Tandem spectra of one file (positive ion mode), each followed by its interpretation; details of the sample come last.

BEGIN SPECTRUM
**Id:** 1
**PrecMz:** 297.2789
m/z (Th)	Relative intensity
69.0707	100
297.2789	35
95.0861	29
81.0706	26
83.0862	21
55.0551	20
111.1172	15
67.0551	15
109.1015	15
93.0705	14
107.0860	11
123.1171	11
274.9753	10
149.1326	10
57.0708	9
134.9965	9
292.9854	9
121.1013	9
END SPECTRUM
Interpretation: Likely formula C19H36O2 ([M+H]+, ion C19H37O2+). Estimated probability 0.73. Energy setting: 27.5.
Assigned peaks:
  55.0551 C4H7+
  57.0708 C4H9+
  67.0551 C5H7+
  69.0707 C5H9+
  81.0706 C6H9+
  83.0862 C6H11+
  93.0705 C7H9+
  95.0861 C7H11+
  107.0860 C8H11+
  109.1015 C8H13+
  111.1172 C8H15+
  121.1013 C9H13+
  123.1171 C9H15+
  149.1326 C11H17+
  297.2789 precursor

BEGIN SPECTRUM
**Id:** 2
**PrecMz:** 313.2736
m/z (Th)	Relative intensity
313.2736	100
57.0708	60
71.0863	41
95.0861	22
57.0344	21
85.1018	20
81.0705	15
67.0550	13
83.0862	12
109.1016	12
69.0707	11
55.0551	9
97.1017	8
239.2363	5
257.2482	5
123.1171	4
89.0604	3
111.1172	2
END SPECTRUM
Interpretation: Probably MG 16:0, C19H38O4, as [M+H-H2O]+. Estimated probability 0.84. Energy setting: 27.5.
Assigned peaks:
  55.0551 C4H7+
  57.0344 C3H5O+
  57.0708 C4H9+
  67.0550 C5H7+
  69.0707 C5H9+
  71.0863 C5H11+
  81.0705 C6H9+
  83.0862 C6H11+
  85.1018 C6H13+
  95.0861 C7H11+
  97.1017 C7H13+
  109.1016 C8H13+
  111.1172 C8H15+
  123.1171 C9H15+
  239.2363 C16H31O+ (C3H6O2 lost)
  257.2482 C16H33O2+ (C3H4O lost)
  313.2736 precursor

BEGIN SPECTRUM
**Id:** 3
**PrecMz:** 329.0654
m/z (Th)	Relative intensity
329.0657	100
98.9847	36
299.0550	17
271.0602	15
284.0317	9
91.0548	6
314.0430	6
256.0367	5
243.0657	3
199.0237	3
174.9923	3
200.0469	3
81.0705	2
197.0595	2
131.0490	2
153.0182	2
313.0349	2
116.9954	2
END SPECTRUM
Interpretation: Likely formula C17H12O7 ([M+H]+, ion C17H13O7+). Estimated probability 0.84. Energy setting: 27.5.
Assigned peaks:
  91.0548 C7H7+
  131.0490 C9H7O+
  153.0182 C7H5O4+
  197.0595 C13H9O2+
  199.0237 C8H7O6+
  243.0657 C14H11O4+ (C3H2O3 lost)
  256.0367 C14H8O5+•
  271.0602 C15H11O5+ (C2H2O2 lost)
  284.0317 C15H8O6+•
  299.0550 C16H11O6+ (CH2O lost)
  313.0349 C16H9O7+ (CH4 lost)
  314.0430 C16H10O7+•
  329.0657 precursor

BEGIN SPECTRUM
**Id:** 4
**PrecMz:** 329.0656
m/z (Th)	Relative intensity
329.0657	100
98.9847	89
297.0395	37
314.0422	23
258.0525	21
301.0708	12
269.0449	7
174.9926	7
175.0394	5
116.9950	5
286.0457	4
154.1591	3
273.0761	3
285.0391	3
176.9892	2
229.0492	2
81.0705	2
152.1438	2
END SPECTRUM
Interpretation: Likely formula C17H12O7 ([M+H]+, ion C17H13O7+). Estimated probability 0.71. Energy setting: 27.5.
Assigned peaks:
  175.0394 C10H7O3+
  258.0525 C14H10O5+•
  269.0449 C15H9O5+ (C2H4O2 lost)
  297.0395 C16H9O6+ (CH4O lost)
  301.0708 C16H13O6+ (CO lost)
  314.0422 C16H10O7+•
  329.0657 precursor
Structure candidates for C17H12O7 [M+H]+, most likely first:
  COc1cc2c(cc1O)oc1oc3cc(O)cc(OC)c3c(=O)c12 (0.14)
  COc1cc(-c2coc3cc4c(c(O)c3c2=O)OCO4)ccc1O (0.08)
  Bryaquinone, COC1=CC(=O)C(=O)c2oc3c(c21)COc1c-3ccc(OC)c1O (0.06)
  not listed (0.72)

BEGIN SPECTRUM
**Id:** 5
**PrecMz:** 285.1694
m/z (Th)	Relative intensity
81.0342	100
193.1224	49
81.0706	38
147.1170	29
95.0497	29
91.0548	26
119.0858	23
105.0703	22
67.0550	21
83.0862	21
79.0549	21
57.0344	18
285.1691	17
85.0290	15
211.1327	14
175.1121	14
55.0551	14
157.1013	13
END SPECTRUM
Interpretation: Likely formula C15H24O5 ([M+H]+, ion C15H25O5+). Likely class: Fatty Acyls. Estimated probability 0.73. Energy setting: 27.5.
Assigned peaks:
  55.0551 C4H7+
  57.0344 C3H5O+
  67.0550 C5H7+
  79.0549 C6H7+
  81.0342 C5H5O+
  81.0706 C6H9+
  83.0862 C6H11+
  85.0290 C4H5O2+
  91.0548 C7H7+
  95.0497 C6H7O+
  105.0703 C8H9+
  119.0858 C9H11+
  147.1170 C11H15+
  157.1013 C12H13+
  175.1121 C12H15O+
  193.1224 C12H17O2+ (C3H8O3 lost)
  211.1327 C12H19O3+ (C3H6O2 lost)
  285.1691 precursor
Structure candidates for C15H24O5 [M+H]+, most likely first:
  O=C(CCCCCCCc1ccco1)OCC(O)CO (in silico) (0.11)
  CCC=CCC1C(=O)CCC1CC(=O)OCC(O)CO (0.10)
  not listed (0.79)

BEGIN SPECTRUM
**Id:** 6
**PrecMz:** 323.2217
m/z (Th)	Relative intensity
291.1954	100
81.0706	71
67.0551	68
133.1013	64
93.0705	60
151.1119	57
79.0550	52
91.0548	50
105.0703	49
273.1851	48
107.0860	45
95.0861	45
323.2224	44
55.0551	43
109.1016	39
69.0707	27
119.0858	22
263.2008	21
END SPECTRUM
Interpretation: Tentatively the lipid FA 18:4;O2 methyl ester (C19H30O4, [M+H]+). Estimated probability 0.52. Energy setting: 27.5.
Assigned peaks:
  55.0551 C4H7+
  67.0551 C5H7+
  69.0707 C5H9+
  79.0550 C6H7+
  81.0706 C6H9+
  91.0548 C7H7+
  93.0705 C7H9+
  95.0861 C7H11+
  105.0703 C8H9+
  107.0860 C8H11+
  109.1016 C8H13+
  119.0858 C9H11+
  133.1013 C10H13+
  151.1119 C10H15O+
  263.2008 C17H27O2+ (C2H4O2 lost)
  273.1851 C18H25O2+ (CH6O2 lost)
  291.1954 C18H27O3+ (CH4O lost)
  323.2224 precursor

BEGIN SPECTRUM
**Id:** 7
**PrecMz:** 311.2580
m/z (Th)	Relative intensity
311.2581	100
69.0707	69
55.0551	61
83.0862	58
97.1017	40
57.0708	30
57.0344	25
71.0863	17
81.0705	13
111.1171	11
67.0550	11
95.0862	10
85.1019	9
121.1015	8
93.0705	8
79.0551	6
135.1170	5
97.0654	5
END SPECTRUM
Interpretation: Tentatively the lipid MG 16:1 (C19H36O4, [M+H-H2O]+). Estimated probability 0.52. Energy setting: 27.5.
Assigned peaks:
  55.0551 C4H7+
  57.0344 C3H5O+
  57.0708 C4H9+
  67.0550 C5H7+
  69.0707 C5H9+
  71.0863 C5H11+
  79.0551 C6H7+
  81.0705 C6H9+
  83.0862 C6H11+
  85.1019 C6H13+
  93.0705 C7H9+
  95.0862 C7H11+
  97.0654 C6H9O+
  97.1017 C7H13+
  111.1171 C8H15+
  121.1015 C9H13+
  135.1170 C10H15+
  311.2581 precursor

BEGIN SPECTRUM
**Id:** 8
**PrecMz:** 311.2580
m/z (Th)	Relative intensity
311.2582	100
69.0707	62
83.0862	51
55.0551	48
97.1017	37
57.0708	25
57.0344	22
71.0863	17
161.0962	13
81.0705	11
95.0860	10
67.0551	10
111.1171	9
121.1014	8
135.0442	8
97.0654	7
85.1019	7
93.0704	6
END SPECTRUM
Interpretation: Tentatively the lipid MG 16:1 (C19H36O4, [M+H-H2O]+). Estimated probability 0.52. Energy setting: 27.5.
Assigned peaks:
  55.0551 C4H7+
  57.0344 C3H5O+
  57.0708 C4H9+
  67.0551 C5H7+
  69.0707 C5H9+
  71.0863 C5H11+
  81.0705 C6H9+
  83.0862 C6H11+
  85.1019 C6H13+
  93.0704 C7H9+
  95.0860 C7H11+
  97.0654 C6H9O+
  97.1017 C7H13+
  111.1171 C8H15+
  121.1014 C9H13+
  161.0962 C11H13O+
  311.2582 precursor

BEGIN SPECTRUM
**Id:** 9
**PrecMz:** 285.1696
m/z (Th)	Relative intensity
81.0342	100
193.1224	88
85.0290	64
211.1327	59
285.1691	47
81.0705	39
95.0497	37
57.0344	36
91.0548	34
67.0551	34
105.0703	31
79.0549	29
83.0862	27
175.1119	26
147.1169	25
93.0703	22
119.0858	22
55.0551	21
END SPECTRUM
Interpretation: Likely formula C15H24O5 ([M+H]+, ion C15H25O5+). Likely class: Fatty Acyls. Estimated probability 0.73. Energy setting: 27.5.
Assigned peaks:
  55.0551 C4H7+
  57.0344 C3H5O+
  67.0551 C5H7+
  79.0549 C6H7+
  81.0342 C5H5O+
  81.0705 C6H9+
  83.0862 C6H11+
  85.0290 C4H5O2+
  91.0548 C7H7+
  93.0703 C7H9+
  95.0497 C6H7O+
  105.0703 C8H9+
  119.0858 C9H11+
  147.1169 C11H15+
  175.1119 C12H15O+
  193.1224 C12H17O2+ (C3H8O3 lost)
  211.1327 C12H19O3+ (C3H6O2 lost)
  285.1691 precursor
Structure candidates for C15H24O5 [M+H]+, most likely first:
  O=C(CCCCCCCc1ccco1)OCC(O)CO (in silico) (0.11)
  CCC=CCC1C(=O)CCC1CC(=O)OCC(O)CO (0.10)
  not listed (0.79)

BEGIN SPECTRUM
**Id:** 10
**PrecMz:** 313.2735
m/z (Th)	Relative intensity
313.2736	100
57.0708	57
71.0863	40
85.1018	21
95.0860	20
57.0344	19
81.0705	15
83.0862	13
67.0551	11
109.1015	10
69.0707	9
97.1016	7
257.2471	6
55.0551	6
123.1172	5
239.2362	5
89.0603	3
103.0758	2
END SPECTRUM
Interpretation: Probably MG 16:0, C19H38O4, as [M+H-H2O]+. Estimated probability 0.84. Energy setting: 27.5.
Assigned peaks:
  55.0551 C4H7+
  57.0344 C3H5O+
  57.0708 C4H9+
  67.0551 C5H7+
  69.0707 C5H9+
  71.0863 C5H11+
  81.0705 C6H9+
  83.0862 C6H11+
  85.1018 C6H13+
  95.0860 C7H11+
  97.1016 C7H13+
  109.1015 C8H13+
  123.1172 C9H15+
  239.2362 C16H31O+ (C3H6O2 lost)
  257.2471 C16H33O2+ (C3H4O lost)
  313.2736 precursor

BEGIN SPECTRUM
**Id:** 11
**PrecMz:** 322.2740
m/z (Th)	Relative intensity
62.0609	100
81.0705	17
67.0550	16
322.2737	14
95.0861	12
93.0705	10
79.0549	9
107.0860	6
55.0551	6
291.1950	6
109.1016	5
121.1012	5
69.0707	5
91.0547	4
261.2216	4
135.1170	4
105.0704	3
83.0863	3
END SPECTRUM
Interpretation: Tentatively the lipid NAE 18:3 (C20H35NO2, [M+H]+). Estimated probability 0.97. Energy setting: 27.5.
Assigned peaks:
  55.0551 C4H7+
  62.0609 C2H8NO+
  67.0550 C5H7+
  69.0707 C5H9+
  79.0549 C6H7+
  81.0705 C6H9+
  91.0547 C7H7+
  93.0705 C7H9+
  95.0861 C7H11+
  107.0860 C8H11+
  109.1016 C8H13+
  121.1012 C9H13+
  261.2216 C18H29O+ (C2H7NO lost)
  322.2737 precursor

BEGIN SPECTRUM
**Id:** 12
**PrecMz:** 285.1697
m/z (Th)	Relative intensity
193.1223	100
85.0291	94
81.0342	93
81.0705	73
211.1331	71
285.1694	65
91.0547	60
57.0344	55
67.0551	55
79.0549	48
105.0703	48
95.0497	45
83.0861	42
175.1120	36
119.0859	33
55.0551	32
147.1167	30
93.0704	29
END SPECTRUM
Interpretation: Likely formula C15H24O5 ([M+H]+, ion C15H25O5+). Likely class: Fatty Acyls. Estimated probability 0.73. Energy setting: 27.5.
Assigned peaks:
  55.0551 C4H7+
  57.0344 C3H5O+
  67.0551 C5H7+
  79.0549 C6H7+
  81.0342 C5H5O+
  81.0705 C6H9+
  83.0861 C6H11+
  85.0291 C4H5O2+
  91.0547 C7H7+
  93.0704 C7H9+
  95.0497 C6H7O+
  105.0703 C8H9+
  119.0859 C9H11+
  147.1167 C11H15+
  175.1120 C12H15O+
  193.1223 C12H17O2+ (C3H8O3 lost)
  211.1331 C12H19O3+ (C3H6O2 lost)
  285.1694 precursor
Structure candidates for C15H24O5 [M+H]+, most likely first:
  O=C(CCCCCCCc1ccco1)OCC(O)CO (in silico) (0.11)
  CCC=CCC1C(=O)CCC1CC(=O)OCC(O)CO (0.10)
  not listed (0.79)

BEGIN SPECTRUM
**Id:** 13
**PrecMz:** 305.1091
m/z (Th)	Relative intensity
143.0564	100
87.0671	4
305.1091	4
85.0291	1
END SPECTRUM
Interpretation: Likely Vicine, Nc1nc(N)c(OC2OC(CO)C(O)C(O)C2O)c(=O)[nH]1 or a close isomer (C10H16N4O7, [M+H]+). Estimated probability 0.78. Energy setting: 27.5.
Assigned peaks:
  143.0564 C4H7N4O2+
  305.1091 precursor
Structure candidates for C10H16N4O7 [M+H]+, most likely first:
  Vicine, Nc1nc(N)c(OC2OC(CO)C(O)C(O)C2O)c(=O)[nH]1 (0.22)
  not listed (0.78)

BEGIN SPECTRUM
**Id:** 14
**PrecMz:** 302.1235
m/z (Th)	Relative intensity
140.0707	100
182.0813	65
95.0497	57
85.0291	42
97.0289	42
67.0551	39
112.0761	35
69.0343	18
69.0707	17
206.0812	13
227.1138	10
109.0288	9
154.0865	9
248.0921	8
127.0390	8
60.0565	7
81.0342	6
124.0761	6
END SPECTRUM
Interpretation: Likely formula C13H19NO7 ([M+H]+, ion C13H20NO7+). Estimated probability 0.86. Energy setting: 27.5.
Assigned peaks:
  67.0551 C5H7+
  69.0343 C4H5O+
  69.0707 C5H9+
  81.0342 C5H5O+
  85.0291 C4H5O2+
  95.0497 C6H7O+
  97.0289 C5H5O2+
  109.0288 C6H5O2+
  112.0761 C6H10NO+
  124.0761 C7H10NO+
  127.0390 C6H7O3+
  140.0707 C7H10NO2+
  154.0865 C8H12NO2+
  182.0813 C9H12NO3+
  206.0812 C11H12NO3+ (C2H8O4 lost)
  248.0921 C13H14NO4+ (3 H2O lost)
Structure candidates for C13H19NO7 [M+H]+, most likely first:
  CCC1=C(C)C(=O)N(C2OC(CO)C(O)C(O)C2O)C1=O (0.39)
  not listed (0.61)

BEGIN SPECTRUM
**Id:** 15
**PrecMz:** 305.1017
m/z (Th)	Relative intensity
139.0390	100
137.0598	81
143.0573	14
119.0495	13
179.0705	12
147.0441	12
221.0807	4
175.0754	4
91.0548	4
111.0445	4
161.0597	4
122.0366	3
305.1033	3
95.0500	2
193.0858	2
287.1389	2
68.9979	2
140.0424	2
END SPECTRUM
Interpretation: Tentatively Symplocosidin, COc1cc(C2Oc3cc(O)cc(O)c3CC2O)ccc1O (C16H16O6, [M+H]+). Estimated probability 0.56. Energy setting: 27.5.
Assigned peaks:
  119.0495 C8H7O+
  137.0598 C8H9O2+
  139.0390 C7H7O3+
  147.0441 C9H7O2+
  175.0754 C11H11O2+
  179.0705 C10H11O3+
  221.0807 C12H13O4+ (C4H4O2 lost)
  305.1033 precursor
Structure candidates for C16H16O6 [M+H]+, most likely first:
  Symplocosidin, COc1cc(C2Oc3cc(O)cc(O)c3CC2O)ccc1O (0.56)
  4'-O-Methylcatechin, COc1ccc(C2Oc3cc(O)cc(O)c3CC2O)cc1O (0.10)
  not listed (0.34)

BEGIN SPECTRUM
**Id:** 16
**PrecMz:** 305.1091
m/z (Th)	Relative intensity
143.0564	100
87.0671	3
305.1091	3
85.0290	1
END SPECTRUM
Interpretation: Likely Vicine, Nc1nc(N)c(OC2OC(CO)C(O)C(O)C2O)c(=O)[nH]1 or a close isomer (C10H16N4O7, [M+H]+). Estimated probability 0.78. Energy setting: 27.5.
Assigned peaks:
  143.0564 C4H7N4O2+
  305.1091 precursor
Structure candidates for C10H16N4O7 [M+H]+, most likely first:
  Vicine, Nc1nc(N)c(OC2OC(CO)C(O)C(O)C2O)c(=O)[nH]1 (0.22)
  not listed (0.78)

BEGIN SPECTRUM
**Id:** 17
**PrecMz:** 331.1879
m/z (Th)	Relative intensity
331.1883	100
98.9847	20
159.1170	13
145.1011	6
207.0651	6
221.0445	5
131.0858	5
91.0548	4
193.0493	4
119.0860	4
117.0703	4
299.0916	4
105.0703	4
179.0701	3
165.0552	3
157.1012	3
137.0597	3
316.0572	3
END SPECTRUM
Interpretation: Tentative composition C18H28NaO4+. Estimated probability 0.80. Energy setting: 27.5.
Assigned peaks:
  91.0548 C7H7+
  105.0703 C8H9+
  117.0703 C9H9+
  119.0860 C9H11+
  131.0858 C10H11+
  137.0597 C8H9O2+
  145.1011 C11H13+
  157.1012 C12H13+
  159.1170 C12H15+
  165.0552 C9H9O3+
  179.0701 C10H11O3+
  331.1883 precursor

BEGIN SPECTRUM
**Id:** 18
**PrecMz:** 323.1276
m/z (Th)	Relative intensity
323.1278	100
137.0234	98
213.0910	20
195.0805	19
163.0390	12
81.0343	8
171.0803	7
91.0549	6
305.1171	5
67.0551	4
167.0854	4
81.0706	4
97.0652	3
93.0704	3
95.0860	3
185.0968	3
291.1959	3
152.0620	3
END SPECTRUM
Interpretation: Tentatively Kanzonol B, CC1(C)C=Cc2cc(C=CC(=O)c3ccc(O)cc3O)ccc2O1 or a related isomer (C20H18O4, [M+H]+). Estimated probability 0.51. Energy setting: 27.5.
Assigned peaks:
  67.0551 C5H7+
  81.0343 C5H5O+
  91.0549 C7H7+
  137.0234 C7H5O3+
  163.0390 C9H7O3+
  167.0854 C13H11+
  171.0803 C12H11O+
  195.0805 C14H11O+
  213.0910 C14H13O2+
  305.1171 C20H17O3+ (H2O lost)
  323.1278 precursor
Structure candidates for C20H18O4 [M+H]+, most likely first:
  Kanzonol B, CC1(C)C=Cc2cc(C=CC(=O)c3ccc(O)cc3O)ccc2O1 (0.32)
  Abyssinone I, CC1(C)C=Cc2cc(C3CC(=O)c4ccc(O)cc4O3)ccc2O1 (0.06)
  not listed (0.62)

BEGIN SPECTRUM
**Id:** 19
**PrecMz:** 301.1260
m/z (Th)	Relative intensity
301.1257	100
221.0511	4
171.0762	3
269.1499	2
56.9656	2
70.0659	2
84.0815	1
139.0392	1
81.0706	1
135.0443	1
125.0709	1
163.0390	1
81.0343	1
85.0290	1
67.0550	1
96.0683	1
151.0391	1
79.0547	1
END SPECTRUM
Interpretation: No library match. Formula: undetermined. Small ions: 171.0762 C7H11N2O3+, 125.0709 C6H9N2O+, 85.0290 C4H5O2+, 79.0547 C6H7+. Energy setting: 27.5.

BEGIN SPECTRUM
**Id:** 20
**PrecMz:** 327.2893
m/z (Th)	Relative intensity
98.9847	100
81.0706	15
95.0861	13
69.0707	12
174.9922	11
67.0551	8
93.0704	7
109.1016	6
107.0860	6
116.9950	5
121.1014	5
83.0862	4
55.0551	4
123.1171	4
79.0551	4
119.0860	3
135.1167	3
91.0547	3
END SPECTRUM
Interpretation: Likely formula C20H38O3 ([M+H]+, ion C20H39O3+). Much of the strong signal is not assigned to this ion. Energy setting: 27.5.

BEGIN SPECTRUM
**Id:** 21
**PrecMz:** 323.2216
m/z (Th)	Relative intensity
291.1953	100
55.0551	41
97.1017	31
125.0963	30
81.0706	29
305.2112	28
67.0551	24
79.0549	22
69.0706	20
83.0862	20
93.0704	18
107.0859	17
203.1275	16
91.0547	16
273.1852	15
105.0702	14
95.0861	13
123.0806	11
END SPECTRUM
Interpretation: Tentatively the lipid FA 18:4;O2 methyl ester (C19H30O4, [M+H]+). Estimated probability 0.69. Energy setting: 27.5.
Assigned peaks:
  55.0551 C4H7+
  67.0551 C5H7+
  69.0706 C5H9+
  79.0549 C6H7+
  81.0706 C6H9+
  83.0862 C6H11+
  91.0547 C7H7+
  93.0704 C7H9+
  95.0861 C7H11+
  97.1017 C7H13+
  105.0702 C8H9+
  107.0859 C8H11+
  123.0806 C8H11O+
  125.0963 C8H13O+
  203.1275 C10H19O4+
  273.1852 C18H25O2+ (CH6O2 lost)
  291.1953 C18H27O3+ (CH4O lost)
  305.2112 C19H29O3+ (H2O lost)

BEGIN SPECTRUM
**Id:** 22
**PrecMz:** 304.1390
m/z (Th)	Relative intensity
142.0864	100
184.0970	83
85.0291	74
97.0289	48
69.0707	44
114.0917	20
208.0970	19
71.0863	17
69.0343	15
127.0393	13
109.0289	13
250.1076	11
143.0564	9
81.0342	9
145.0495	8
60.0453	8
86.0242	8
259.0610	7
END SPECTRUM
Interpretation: Likely formula C13H21NO7 ([M+H]+, ion C13H22NO7+). Estimated probability 0.81. Energy setting: 27.5.
Assigned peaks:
  60.0453 C2H6NO+
  69.0343 C4H5O+
  69.0707 C5H9+
  71.0863 C5H11+
  81.0342 C5H5O+
  85.0291 C4H5O2+
  86.0242 C3H4NO2+
  97.0289 C5H5O2+
  109.0289 C6H5O2+
  114.0917 C6H12NO+
  127.0393 C6H7O3+
  142.0864 C7H12NO2+
  145.0495 C6H9O4+
  184.0970 C9H14NO3+
  208.0970 C11H14NO3+ (C2H8O4 lost)
  250.1076 C13H16NO4+ (3 H2O lost)

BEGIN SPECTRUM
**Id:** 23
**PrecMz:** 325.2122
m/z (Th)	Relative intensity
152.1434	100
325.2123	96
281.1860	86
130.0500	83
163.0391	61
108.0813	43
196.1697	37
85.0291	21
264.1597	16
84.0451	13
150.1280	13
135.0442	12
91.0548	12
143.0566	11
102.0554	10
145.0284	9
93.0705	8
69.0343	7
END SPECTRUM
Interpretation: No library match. Formula: undetermined. Losses from the precursor: C5H7NO3 to 196.1697. Small ions: 152.1434 C10H18N+, 150.1280 C10H16N+, 130.0500 C5H8NO3+, 108.0813 C7H10N+, 102.0554 C4H8NO2+, 91.0548 C7H7+. Energy setting: 27.5.

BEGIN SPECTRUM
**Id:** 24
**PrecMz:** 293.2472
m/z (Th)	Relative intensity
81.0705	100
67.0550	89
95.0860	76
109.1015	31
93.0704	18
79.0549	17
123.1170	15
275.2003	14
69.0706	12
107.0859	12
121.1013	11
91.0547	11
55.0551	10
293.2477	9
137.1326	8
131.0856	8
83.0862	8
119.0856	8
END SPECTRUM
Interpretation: Tentatively the lipid FA 18:3 methyl ester (C19H32O2, [M+H]+). Estimated probability 0.59. Energy setting: 27.5.
Assigned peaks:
  55.0551 C4H7+
  67.0550 C5H7+
  69.0706 C5H9+
  79.0549 C6H7+
  81.0705 C6H9+
  83.0862 C6H11+
  91.0547 C7H7+
  93.0704 C7H9+
  95.0860 C7H11+
  107.0859 C8H11+
  109.1015 C8H13+
  119.0856 C9H11+
  121.1013 C9H13+
  123.1170 C9H15+
  131.0856 C10H11+
  137.1326 C10H17+
  293.2477 precursor

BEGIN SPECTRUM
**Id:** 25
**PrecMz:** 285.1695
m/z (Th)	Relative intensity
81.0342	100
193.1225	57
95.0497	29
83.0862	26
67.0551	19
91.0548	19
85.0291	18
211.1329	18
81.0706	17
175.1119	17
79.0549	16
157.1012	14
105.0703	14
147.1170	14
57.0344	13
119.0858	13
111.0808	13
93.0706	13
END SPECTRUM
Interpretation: Likely formula C15H24O5 ([M+H]+, ion C15H25O5+). Likely class: Fatty Acyls. Estimated probability 0.73. Energy setting: 27.5.
Assigned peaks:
  57.0344 C3H5O+
  67.0551 C5H7+
  79.0549 C6H7+
  81.0342 C5H5O+
  81.0706 C6H9+
  83.0862 C6H11+
  85.0291 C4H5O2+
  91.0548 C7H7+
  93.0706 C7H9+
  95.0497 C6H7O+
  105.0703 C8H9+
  111.0808 C7H11O+
  119.0858 C9H11+
  147.1170 C11H15+
  157.1012 C12H13+
  175.1119 C12H15O+
  193.1225 C12H17O2+ (C3H8O3 lost)
  211.1329 C12H19O3+ (C3H6O2 lost)
Structure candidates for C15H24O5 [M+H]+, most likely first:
  O=C(CCCCCCCc1ccco1)OCC(O)CO (in silico) (0.11)
  CCC=CCC1C(=O)CCC1CC(=O)OCC(O)CO (0.10)
  not listed (0.79)

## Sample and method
Organism listed for the study: Wisteria sinensis
Instrument: Q Exactive
Dataset: Reference metabolome of Wisteria sinensis, several tissues, redundant spectra removed
